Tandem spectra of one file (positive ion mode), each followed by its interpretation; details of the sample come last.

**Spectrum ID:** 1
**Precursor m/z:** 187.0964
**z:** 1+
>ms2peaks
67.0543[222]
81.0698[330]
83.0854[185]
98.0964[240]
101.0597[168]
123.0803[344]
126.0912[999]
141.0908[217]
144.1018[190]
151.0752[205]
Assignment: C9H15O4+; most likely C9H14O4 as [M+H]+. No structure assigned. This scan alone may not settle the call. Confidence 0.87. tR 38 s.
Annotated peaks: 67.0543 = C5H7+; 81.0698 = C6H9+; 83.0854 = C6H11+; 101.0597 = C5H9O2+; 123.0803 = C8H11O+; 141.0908 = C8H13O2+; 151.0752 = C9H11O2+

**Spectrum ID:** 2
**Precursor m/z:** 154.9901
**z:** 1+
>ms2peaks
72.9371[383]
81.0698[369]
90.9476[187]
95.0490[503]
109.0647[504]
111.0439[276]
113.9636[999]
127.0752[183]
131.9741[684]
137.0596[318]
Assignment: Likely iron adduct ion: FeC4H7N2O+. Confidence 0.89. tR 41 s.

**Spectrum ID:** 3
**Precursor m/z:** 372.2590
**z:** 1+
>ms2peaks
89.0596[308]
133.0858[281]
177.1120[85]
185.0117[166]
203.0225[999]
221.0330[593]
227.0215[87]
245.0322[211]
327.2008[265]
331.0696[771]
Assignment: Composition C16H38NO8+; not identified further. This scan alone may not settle the call. tR 43 s.

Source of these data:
Source given for the study: built environment
Mass spectrometer: Q Exactive
Sample metadata: extract: 50% ethanol; surface location: stair_handrail; method: C18 positive ESI Q Exactive Plus; setting: office building; material: metal surface swab
Project: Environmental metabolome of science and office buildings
